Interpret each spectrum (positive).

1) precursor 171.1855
(72.081 : 5) (C4H10N+ (loss of C6H13N)) / (86.097 : 4) (C5H12N+ (loss of C5H11N)) / (88.953 : 13) / (89.071 : 4) / (100.112 : 100) (C6H14N+ (loss of C4H9N)) / (101.115 : 7) / (113.107 : 5) (C6H13N2+ (loss of C4H10)) / (128.143 : 5) (C8H18N+ (loss of C2H5N)) / (142.146 : 24) / (171.186 : 7) (precursor)
C10H23N2+; most likely C10H22N2 as [M+H]+. No structure assigned. RT = 4.2 min.
Chance of each structure for C10H22N2 [M+H]+: N,N,N',N'-tetraethylethene-1,2-diamine, CCN(C=CN(CC)CC)CC (0.17) | none of these (0.83)

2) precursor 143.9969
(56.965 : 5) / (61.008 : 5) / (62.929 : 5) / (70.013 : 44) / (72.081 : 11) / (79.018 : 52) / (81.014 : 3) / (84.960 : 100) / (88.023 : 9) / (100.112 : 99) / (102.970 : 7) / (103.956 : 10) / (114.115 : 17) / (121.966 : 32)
Reads as inorganic or metal-containing ion. A better scan would help confirm this. RT = 3.8 min

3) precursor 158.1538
(55.935 : 3) / (57.070 : 10) (C4H9+) / (70.065 : 3) (C4H8N+ (loss of C5H12O)) / (72.081 : 4) (C4H10N+ (loss of C5H10O)) / (72.937 : 2) / (78.997 : 2) / (90.948 : 1) / (90.977 : 22) / (97.008 : 2) / (98.096 : 3) (C6H12N+ (loss of C3H8O)) / (102.091 : 37) (C5H12NO+ (loss of C4H8)) / (103.095 : 2) / (106.992 : 6) / (107.950 : 1) / (113.964 : 8) / (114.091 : 1) / (116.107 : 1) / (125.003 : 4) / (128.951 : 4) / (131.974 : 2) / (135.945 : 2) / (158.154 : 100) (precursor)
C9H20NO+; most likely C9H19NO as [M+H]+. No structure assigned. RT = 4.1 min.
Chance of each structure for C9H19NO [M+H]+: N-(2-methylpropyl)pentanamide, CCCCC(=O)NCC(C)C (0.11) | 3-methyl-N-(2-methylpropyl)butanamide, CC(C)CNC(=O)CC(C)C (0.08) | N,N-dibutylformamide, CCCCN(C=O)CCCC (0.04) | none of these (0.77)

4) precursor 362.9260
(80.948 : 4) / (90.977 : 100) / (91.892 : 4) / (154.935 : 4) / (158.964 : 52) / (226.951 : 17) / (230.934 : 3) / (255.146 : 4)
Reads as inorganic or metal-containing ion. RT = 3.9 min

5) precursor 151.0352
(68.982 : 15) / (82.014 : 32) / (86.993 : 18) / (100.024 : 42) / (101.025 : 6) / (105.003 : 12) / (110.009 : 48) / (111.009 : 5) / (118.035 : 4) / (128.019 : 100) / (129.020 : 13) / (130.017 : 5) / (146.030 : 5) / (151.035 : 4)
Reads as magnesium adduct ion (MgC5H7N2O2+). RT = 4.2 min

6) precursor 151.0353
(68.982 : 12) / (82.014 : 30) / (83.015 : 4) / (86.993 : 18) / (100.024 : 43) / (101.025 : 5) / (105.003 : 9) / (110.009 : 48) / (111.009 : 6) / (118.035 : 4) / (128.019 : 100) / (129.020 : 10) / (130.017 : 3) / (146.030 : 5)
Reads as magnesium adduct ion (MgC5H7N2O2+). RT = 3.9 min

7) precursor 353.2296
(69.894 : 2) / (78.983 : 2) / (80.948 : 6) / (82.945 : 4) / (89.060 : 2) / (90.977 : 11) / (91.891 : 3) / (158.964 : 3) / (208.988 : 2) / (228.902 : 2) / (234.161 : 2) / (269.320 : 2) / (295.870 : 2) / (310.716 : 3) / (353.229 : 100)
Ion formula probably C18H34NaO5+. A better scan would help confirm this. RT = 4.1 min

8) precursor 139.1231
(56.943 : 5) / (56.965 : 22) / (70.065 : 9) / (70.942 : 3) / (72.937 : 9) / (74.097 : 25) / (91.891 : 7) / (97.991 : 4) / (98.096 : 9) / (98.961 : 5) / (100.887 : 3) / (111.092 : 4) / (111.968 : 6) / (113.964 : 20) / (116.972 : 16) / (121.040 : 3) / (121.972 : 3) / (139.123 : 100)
Ion formula probably C8H15N2+. This spectrum alone may not be enough to confirm it. RT = 3.9 min

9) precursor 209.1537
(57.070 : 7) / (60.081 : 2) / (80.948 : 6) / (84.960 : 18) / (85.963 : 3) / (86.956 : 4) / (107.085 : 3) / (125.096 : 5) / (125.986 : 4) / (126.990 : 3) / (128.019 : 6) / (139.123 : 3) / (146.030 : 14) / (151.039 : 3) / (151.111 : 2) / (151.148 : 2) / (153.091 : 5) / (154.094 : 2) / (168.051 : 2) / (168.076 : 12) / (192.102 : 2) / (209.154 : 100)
Composition C13H21O2+; not identified further. A better scan would help confirm this. RT = 3.7 min

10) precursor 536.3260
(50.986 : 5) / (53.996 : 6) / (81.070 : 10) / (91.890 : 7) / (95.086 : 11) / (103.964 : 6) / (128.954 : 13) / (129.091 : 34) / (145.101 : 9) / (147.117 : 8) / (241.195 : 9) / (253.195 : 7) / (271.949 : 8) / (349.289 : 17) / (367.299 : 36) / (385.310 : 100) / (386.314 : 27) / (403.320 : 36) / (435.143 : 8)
Composition C26H50NO8S+; not identified further. RT = 3.9 min

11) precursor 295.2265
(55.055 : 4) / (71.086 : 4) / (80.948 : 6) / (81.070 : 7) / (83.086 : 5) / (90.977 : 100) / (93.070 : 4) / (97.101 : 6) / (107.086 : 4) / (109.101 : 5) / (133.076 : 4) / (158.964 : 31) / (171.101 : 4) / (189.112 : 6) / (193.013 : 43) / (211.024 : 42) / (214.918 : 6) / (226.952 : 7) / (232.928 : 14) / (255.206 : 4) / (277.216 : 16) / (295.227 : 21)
Composition C18H31O3+; not identified further. A better scan would help confirm this. Some main peaks are unassigned, so the spectrum may be mixed. RT = 4.1 min

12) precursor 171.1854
(72.081 : 5) (C4H10N+ (loss of C6H13N)) / (86.096 : 4) / (88.953 : 12) / (89.071 : 4) / (100.112 : 100) (C6H14N+ (loss of C4H9N)) / (101.115 : 5) / (113.107 : 4) (C6H13N2+ (loss of C4H10)) / (128.143 : 6) (C8H18N+ (loss of C2H5N)) / (130.966 : 3) / (142.146 : 18) / (171.185 : 7) (precursor)
C10H23N2+; most likely C10H22N2 as [M+H]+. No structure assigned. RT = 3.7 min.
Chance of each structure for C10H22N2 [M+H]+: N,N,N',N'-tetraethylethene-1,2-diamine, CCN(C=CN(CC)CC)CC (0.17) | none of these (0.83)

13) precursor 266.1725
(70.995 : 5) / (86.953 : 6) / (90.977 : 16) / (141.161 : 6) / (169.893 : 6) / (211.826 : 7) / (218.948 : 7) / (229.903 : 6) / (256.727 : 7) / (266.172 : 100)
Composition C13H25NNaO3+; not identified further. This ion alone may not settle the call. RT = 3.8 min

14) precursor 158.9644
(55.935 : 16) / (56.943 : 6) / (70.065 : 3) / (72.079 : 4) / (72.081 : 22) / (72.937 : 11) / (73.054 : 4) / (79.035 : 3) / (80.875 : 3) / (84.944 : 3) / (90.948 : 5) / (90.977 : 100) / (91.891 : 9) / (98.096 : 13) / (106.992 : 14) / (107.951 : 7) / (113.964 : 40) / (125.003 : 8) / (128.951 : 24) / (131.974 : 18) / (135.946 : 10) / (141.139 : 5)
Reads as inorganic or metal-containing ion. RT = 3.9 min

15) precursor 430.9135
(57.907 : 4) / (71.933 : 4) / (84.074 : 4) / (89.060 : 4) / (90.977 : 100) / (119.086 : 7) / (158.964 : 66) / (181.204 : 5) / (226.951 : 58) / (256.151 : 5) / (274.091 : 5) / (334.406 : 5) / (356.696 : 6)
Reads as salt cluster ion (C6H6O12Na7+). RT = 4.0 min

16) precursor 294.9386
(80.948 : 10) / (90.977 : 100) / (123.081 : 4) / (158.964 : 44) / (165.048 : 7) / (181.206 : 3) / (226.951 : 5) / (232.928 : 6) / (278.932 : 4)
Reads as inorganic or metal-containing ion. RT = 3.9 min

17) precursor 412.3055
(56.053 : 3) / (90.976 : 11) / (186.811 : 6) / (199.149 : 5) (C15H19+) / (313.743 : 6) / (341.247 : 100) (C23H33O2+ (loss of H9NO3)) / (342.250 : 19) / (359.257 : 21) (C23H35O3+ (loss of 2 H2O + NH3)) / (369.696 : 5) / (370.719 : 6)
C23H42NO5+; most likely C23H38O5 as [M+NH4]+. No structure assigned. Class: Steroids and steroid derivatives. A better scan would help confirm this. RT = 4.0 min.
Chance of each structure for C23H38O5 [M+NH4]+: Norcholic acid, CC(CC(=O)O)C1CCC2C3C(O)CC4CC(O)CCC4(C)C3CC(O)C12C (0.26) | CC(CCC(=O)O)C1CCC2C1C(O)CC1C2C(O)CC2CC(O)CCC21C (0.06) | Noravicholic acid, CC(CC(=O)O)C1C(O)CC2C3C(O)CC4CC(O)CCC4(C)C3CCC21C (0.04) | CC12CCC(O)CC1CC(O)C1C2CC(O)C2(C)C(CCCC(=O)O)CCC12 (0.04) | CC(CCC(=O)O)C1C(O)CC2C1CCC1C2C(O)CC2CC(O)CCC21C (0.03) | none of these (0.57)

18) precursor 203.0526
(62.060 : 4) / (62.095 : 5) / (77.084 : 3) / (84.960 : 11) / (90.977 : 11) / (109.011 : 5) (C6H5S+ (loss of C6H6O)) / (109.065 : 4) / (125.006 : 31) (C6H5OS+ (piece *[S+]([O-])c1ccccc1)) / (126.014 : 4) / (129.147 : 5) / (140.111 : 4) / (140.117 : 5) / (143.997 : 4) / (159.987 : 4) / (186.050 : 51) (C12H10S+•) / (187.053 : 6) / (203.053 : 100) (precursor)
Likely Diphenylsulfoxide, [O-][S+](c1ccccc1)c1ccccc1 (C12H10OS, [M+H]+). Class: Benzene and substituted derivatives. RT = 3.7 min.
Chance of each structure for C12H10OS [M+H]+: Diphenylsulfoxide, [O-][S+](c1ccccc1)c1ccccc1 (0.85) | none of these (0.15)

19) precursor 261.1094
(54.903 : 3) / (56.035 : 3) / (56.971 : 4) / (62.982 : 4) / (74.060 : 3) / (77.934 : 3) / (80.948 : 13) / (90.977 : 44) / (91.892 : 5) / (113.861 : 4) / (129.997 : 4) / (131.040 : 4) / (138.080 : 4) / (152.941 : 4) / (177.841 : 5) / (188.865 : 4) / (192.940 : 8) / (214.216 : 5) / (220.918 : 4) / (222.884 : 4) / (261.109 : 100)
Reads as inorganic or metal-containing ion. RT = 3.8 min

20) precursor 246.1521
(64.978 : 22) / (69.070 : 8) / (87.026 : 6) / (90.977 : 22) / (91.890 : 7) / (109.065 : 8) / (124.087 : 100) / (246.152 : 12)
Composition C12H24NO2S+; not identified further. A better scan would help confirm this. RT = 3.9 min

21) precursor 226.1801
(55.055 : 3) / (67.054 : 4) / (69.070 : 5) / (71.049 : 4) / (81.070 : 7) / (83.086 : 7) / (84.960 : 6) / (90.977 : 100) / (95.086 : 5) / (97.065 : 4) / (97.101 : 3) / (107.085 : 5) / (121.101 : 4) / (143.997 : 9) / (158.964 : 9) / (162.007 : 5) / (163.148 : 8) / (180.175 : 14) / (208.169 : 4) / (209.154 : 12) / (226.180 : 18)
Ion formula probably C13H24NO2+. Some main peaks are unassigned, so the spectrum may be mixed. RT = 3.8 min

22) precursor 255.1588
(57.070 : 6) (C4H9+) / (95.085 : 6) (C7H11+) / (109.101 : 16) (C8H13+) / (111.080 : 4) (C7H11O+) / (123.080 : 4) (C8H11O+) / (125.096 : 3) / (135.081 : 4) / (137.096 : 8) (C9H13O+) / (139.076 : 14) (C8H11O2+) / (149.132 : 11) (C11H17+) / (150.136 : 3) / (151.148 : 11) (C11H19+) / (167.143 : 10) (C11H19O+ (loss of C3H4O3)) / (193.159 : 6) (C13H21O+ (loss of CH2O3)) / (195.138 : 100) (C12H19O2+ (loss of C2H4O2)) / (196.142 : 17) / (197.165 : 4) / (232.928 : 4) / (255.159 : 11) (precursor)
C14H23O4+; most likely C14H22O4 as [M+H]+. No structure assigned. RT = 4.2 min

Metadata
Source: Mus sp.
Acquired on: Q Exactive
Run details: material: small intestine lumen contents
Title: Mice GI lumen contents
Keywords: Metabolomics, Mice, Mice GI contents
